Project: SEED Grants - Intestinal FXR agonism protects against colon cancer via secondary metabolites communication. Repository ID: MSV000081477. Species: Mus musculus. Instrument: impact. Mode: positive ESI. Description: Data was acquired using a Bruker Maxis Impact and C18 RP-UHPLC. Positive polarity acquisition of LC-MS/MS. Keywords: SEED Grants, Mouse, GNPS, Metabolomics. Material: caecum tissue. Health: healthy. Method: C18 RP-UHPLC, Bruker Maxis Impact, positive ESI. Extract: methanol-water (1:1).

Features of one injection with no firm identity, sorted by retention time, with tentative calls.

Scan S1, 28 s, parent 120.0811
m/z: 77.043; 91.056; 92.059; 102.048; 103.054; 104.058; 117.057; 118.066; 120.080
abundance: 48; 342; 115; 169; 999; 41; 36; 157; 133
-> The ion is C8H10N+. This scan alone may not settle the call. (p = 0.96).
Annotated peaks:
  m/z 103.054 C8H7+ (loss of NH3)
  m/z 120.080 precursor

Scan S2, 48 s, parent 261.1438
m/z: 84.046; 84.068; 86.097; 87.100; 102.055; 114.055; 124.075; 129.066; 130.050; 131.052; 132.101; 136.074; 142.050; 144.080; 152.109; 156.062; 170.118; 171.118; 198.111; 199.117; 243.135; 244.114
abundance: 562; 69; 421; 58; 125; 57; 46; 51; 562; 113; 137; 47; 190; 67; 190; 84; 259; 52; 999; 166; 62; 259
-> The ion is C11H21N2O5+.

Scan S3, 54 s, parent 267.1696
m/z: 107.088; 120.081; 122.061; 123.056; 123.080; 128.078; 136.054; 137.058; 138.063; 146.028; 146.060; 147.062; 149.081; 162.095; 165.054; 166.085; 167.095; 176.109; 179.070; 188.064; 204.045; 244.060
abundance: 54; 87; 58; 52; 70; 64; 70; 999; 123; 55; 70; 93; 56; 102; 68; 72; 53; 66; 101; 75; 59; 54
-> C14H23N2O3+; most likely C14H22N2O3 as [M+H]+. No structure assigned.

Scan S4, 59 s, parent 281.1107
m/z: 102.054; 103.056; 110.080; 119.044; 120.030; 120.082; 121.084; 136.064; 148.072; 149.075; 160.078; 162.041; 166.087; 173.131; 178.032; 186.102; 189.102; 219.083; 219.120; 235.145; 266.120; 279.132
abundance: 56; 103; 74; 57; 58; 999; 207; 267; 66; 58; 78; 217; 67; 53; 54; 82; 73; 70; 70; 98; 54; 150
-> By mass alone: 166.087 C9H12NO2+, 162.041 C6H4N5O+.

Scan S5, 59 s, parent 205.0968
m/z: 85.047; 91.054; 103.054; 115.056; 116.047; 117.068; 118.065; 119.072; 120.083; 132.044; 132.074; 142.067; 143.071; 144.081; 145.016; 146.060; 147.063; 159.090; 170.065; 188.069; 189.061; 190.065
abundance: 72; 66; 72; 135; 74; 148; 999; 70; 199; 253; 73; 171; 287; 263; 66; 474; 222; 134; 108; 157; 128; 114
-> C11H13N2O2+; most likely C11H12N2O2 as [M+H]+. No structure assigned. This scan alone may not settle the call. (p = 0.79).
Annotated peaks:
  m/z 91.054 C7H7+
  m/z 103.054 C8H7+
  m/z 118.065 C8H8N+ (loss of C3H5NO2)
  m/z 132.044 C8H6NO+ (loss of C3H7NO)
  m/z 144.081 C10H10N+ (loss of CH3NO2)
  m/z 146.060 C9H8NO+ (loss of C2H5NO)
Ranked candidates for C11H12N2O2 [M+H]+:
  0.28 Tryptophan, NC(Cc1c[nH]c2ccccc12)C(=O)O
  0.72 none of these

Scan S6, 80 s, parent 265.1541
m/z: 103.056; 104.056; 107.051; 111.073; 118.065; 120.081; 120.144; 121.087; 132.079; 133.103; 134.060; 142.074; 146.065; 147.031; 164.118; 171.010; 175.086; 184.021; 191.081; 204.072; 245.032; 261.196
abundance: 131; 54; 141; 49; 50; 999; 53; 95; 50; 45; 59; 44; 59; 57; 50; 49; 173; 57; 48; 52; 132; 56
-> C14H21N2O3+; most likely C14H20N2O3 as [M+H]+. No structure assigned. Likely class: Carboxylic acids and derivatives. (p = 0.84).
Annotated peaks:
  m/z 118.065 C8H8N+
  m/z 120.081 C8H10N+
  m/z 134.060 C8H8NO+
  m/z 175.086 C10H11N2O+ (loss of C4H10O2)
  m/z 191.081 C10H11N2O2+ (loss of C4H10O)

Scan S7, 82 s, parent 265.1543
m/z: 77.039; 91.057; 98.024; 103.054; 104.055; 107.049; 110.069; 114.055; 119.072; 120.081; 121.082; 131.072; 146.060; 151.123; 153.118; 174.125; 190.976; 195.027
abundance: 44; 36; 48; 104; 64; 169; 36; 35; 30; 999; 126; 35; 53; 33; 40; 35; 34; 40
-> Tentatively Phenylalanylvaline, CC(C)C(NC(=O)C(N)Cc1ccccc1)C(=O)O or a related isomer (C14H20N2O3, [M+H]+). Likely class: Carboxylic acids and derivatives. (p = 0.62).
Annotated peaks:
  m/z 77.039 C6H5+
  m/z 98.024 C4H4NO2+
  m/z 103.054 C8H7+
  m/z 107.049 C7H7O+
  m/z 120.081 C8H10N+
  m/z 146.060 C9H8NO+
Ranked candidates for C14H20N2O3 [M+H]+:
  0.62 Phenylalanylvaline, CC(C)C(NC(=O)C(N)Cc1ccccc1)C(=O)O
  0.38 none of these

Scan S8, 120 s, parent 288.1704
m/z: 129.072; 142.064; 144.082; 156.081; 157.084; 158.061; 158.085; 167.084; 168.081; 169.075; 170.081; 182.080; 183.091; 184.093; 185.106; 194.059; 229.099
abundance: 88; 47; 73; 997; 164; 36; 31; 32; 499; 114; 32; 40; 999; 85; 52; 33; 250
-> Best ion formula, uncertain: C16H22N3O2+. (p = 0.62).
Annotated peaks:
  m/z 142.064 C10H8N+
  m/z 156.081 C11H10N+
  m/z 168.081 C12H10N+

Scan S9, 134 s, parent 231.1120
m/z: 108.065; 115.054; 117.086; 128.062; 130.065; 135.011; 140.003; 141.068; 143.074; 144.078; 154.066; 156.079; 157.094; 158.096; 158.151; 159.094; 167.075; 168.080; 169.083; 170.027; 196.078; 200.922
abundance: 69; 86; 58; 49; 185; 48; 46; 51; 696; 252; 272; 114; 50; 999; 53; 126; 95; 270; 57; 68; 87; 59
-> [M+H]+ of C13H14N2O2, probably Tetrahydroharman-3-carboxylic acid, CC1NC(C(=O)O)Cc2c1[nH]c1ccccc21. Likely class: Harmala alkaloids. This scan alone may not settle the call. (p = 0.80).
Annotated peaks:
  m/z 115.054 C9H7+
  m/z 130.065 C9H8N+ indolylmethyl (quinolinium)
  m/z 143.074 C10H9N+•
  m/z 154.066 C11H8N+ (loss of C2H7NO2)
  m/z 158.096 C11H12N+ (loss of C2H3NO2)
  m/z 168.080 C12H10N+ (loss of CH5NO2)
Ranked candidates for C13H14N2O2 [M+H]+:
  0.80 Tetrahydroharman-3-carboxylic acid, CC1NC(C(=O)O)Cc2c1[nH]c1ccccc21
  0.20 none of these

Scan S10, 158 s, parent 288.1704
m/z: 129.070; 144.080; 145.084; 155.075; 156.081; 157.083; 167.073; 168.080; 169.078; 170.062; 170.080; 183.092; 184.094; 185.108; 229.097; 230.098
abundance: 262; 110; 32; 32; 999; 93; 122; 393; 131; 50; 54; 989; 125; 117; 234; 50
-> Best ion formula, uncertain: C16H22N3O2+. (p = 0.62).
Annotated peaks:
  m/z 129.070 C10H9+
  m/z 144.080 C10H10N+
  m/z 156.081 C11H10N+
  m/z 167.073 C12H9N+•
  m/z 168.080 C12H10N+
  m/z 185.108 C12H13N2+
  m/z 229.097 C13H13N2O2+ (loss of C3H9N)

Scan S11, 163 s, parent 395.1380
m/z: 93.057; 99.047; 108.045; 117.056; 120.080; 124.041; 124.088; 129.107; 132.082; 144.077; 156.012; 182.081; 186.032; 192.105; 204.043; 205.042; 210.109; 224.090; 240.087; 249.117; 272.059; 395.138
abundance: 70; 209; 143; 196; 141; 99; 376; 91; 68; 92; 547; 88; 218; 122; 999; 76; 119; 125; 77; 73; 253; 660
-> C17H23N4O5S+; most likely C17H22N4O5S as [M+H]+. No structure assigned. Likely class: Benzene and substituted derivatives. (p = 0.90).
Annotated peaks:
  m/z 108.045 C6H6NO+
  m/z 132.082 C9H10N+
  m/z 144.077 C5H10N3O2+
  m/z 156.012 C6H6NO2S+
  m/z 182.081 C9H12NO3+
  m/z 186.032 C6H8N3O2S+
  m/z 192.105 C8H18NO2S+
  m/z 210.109 C6H16N3O5+
  m/z 224.090 C9H12N4O3+•
  m/z 240.087 C11H14NO5+
  m/z 249.117 C12H17N4S+
  m/z 272.059 C11H14NO5S+
  m/z 395.138 precursor
Ranked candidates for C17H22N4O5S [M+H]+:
  0.17 Cc1cc(C)nc(NS(=O)(=O)c2ccc(NC3CC(O)C(CO)O3)cc2)n1 (in silico)
  0.83 none of these

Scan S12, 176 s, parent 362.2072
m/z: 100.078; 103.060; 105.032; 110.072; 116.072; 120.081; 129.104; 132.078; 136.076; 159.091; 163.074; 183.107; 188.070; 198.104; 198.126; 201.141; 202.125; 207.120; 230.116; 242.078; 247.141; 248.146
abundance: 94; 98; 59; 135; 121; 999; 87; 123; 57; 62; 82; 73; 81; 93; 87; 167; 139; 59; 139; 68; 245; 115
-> C19H28N3O4+; most likely C19H27N3O4 as [M+H]+. No structure assigned. (p = 0.70).
Annotated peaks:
  m/z 110.072 C5H8N3+
  m/z 120.081 C8H10N+
  m/z 136.076 C8H10NO+
  m/z 159.091 C10H11N2+
  m/z 188.070 C11H10NO2+
Ranked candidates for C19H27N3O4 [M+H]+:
  0.15 Phe-Val-Pro, CC(C)C(NC(=O)C(N)Cc1ccccc1)C(=O)N1CCCC1C(=O)O
  0.05 Val-Phe-Pro, CC(C)C(N)C(=O)NC(Cc1ccccc1)C(=O)N1CCCC1C(=O)O
  0.80 none of these

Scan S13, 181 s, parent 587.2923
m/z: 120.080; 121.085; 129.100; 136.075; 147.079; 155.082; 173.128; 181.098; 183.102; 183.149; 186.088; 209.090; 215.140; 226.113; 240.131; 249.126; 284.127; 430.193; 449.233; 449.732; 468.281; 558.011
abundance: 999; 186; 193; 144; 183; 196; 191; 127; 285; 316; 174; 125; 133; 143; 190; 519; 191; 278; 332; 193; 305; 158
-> By mass alone: 155.082 C7H11N2O2+.

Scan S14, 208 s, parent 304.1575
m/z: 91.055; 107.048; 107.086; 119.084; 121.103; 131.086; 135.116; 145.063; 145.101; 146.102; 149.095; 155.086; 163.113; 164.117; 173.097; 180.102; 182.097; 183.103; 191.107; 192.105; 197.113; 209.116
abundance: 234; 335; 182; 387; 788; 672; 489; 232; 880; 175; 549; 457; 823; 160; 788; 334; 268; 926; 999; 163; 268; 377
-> By mass alone: 155.086 C12H11+, 145.101 C11H13+, 135.116 C10H15+, 131.086 C10H11+, 107.086 C8H11+.

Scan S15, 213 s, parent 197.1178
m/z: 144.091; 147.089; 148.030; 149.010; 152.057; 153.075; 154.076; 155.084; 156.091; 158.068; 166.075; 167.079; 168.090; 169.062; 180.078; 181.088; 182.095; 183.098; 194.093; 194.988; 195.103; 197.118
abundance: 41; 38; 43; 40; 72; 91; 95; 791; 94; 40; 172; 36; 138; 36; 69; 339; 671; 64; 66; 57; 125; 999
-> Best ion formula, uncertain: C11H17O3+. May be an in-source fragment.

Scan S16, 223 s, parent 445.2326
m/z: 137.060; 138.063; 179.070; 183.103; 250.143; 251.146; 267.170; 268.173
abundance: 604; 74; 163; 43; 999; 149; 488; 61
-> [M+H]+ of C24H32N2O6; best candidate, uncertain: JBIR-94, COc1cc(CCC(=O)NCCCCNC(=O)CCc2ccc(O)c(OC)c2)ccc1O. Likely class: Phenols. (p = 0.67).
Annotated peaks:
  m/z 137.060 C8H9O2+
  m/z 179.070 C10H11O3+
  m/z 250.143 C14H20NO3+
  m/z 267.170 C14H23N2O3+
Ranked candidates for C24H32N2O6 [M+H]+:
  0.67 JBIR-94, COc1cc(CCC(=O)NCCCCNC(=O)CCc2ccc(O)c(OC)c2)ccc1O
  0.33 none of these

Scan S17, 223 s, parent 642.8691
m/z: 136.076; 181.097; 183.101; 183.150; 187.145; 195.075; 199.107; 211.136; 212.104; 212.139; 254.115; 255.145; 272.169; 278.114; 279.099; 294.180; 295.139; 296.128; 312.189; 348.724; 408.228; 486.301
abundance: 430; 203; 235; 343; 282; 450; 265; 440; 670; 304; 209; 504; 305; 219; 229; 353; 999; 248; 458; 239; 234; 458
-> By mass alone: 136.076 C8H10NO+.

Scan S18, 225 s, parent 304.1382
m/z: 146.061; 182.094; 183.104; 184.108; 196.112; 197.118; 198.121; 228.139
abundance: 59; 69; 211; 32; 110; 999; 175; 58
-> Candidate ion formulas, none certain: C13H22NO7+ (score 0.26, explains 44%).

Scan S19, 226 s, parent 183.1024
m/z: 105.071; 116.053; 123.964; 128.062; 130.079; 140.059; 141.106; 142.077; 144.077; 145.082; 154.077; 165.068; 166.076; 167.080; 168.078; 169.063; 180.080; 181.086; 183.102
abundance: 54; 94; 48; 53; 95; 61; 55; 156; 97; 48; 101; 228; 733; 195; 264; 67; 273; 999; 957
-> Losses from the precursor: NH3 to 166.076.

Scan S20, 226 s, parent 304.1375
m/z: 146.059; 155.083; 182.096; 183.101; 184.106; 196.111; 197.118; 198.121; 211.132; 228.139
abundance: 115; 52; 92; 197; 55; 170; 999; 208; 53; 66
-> Candidate ion formulas, none certain: C13H22NO7+ (score 0.12, explains 36%).

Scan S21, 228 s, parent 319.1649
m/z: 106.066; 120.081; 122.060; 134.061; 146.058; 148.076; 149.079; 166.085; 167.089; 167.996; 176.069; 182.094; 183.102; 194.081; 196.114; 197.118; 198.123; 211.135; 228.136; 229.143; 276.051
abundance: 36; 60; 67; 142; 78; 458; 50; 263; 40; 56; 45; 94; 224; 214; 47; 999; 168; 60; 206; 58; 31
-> C17H23N2O4+; most likely C17H22N2O4 as [M+H]+. No structure assigned. This scan alone may not settle the call. (p = 0.75).
Annotated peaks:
  m/z 120.081 C8H10N+
  m/z 122.060 C7H8NO+
  m/z 134.061 C8H8NO+
  m/z 148.076 C9H10NO+
  m/z 194.081 C10H12NO3+
  m/z 197.118 C11H17O3+

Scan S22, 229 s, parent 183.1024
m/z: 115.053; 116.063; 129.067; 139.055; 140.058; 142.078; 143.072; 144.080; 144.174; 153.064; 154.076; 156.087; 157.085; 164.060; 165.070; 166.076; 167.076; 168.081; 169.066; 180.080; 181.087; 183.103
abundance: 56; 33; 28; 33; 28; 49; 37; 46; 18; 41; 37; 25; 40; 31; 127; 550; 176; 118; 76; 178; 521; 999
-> Losses from the precursor: NH3 to 166.076.
